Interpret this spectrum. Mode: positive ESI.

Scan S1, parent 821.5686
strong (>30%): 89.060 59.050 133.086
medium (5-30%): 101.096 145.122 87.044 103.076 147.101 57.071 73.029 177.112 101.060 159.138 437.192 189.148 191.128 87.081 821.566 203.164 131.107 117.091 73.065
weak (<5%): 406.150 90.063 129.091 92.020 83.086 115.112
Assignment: By mass alone: 145.122 C8H17O2+, 133.086 C6H13O3+, 101.096 C6H13O+, 89.060 C4H9O2+, 87.044 C4H7O2+. tR 2.1 min.

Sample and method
Species: Homo sapiens
Instrument: Q-Exactive MS
Study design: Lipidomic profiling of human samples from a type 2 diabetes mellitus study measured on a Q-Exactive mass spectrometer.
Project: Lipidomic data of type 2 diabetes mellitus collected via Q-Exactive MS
Tags: metabolomics
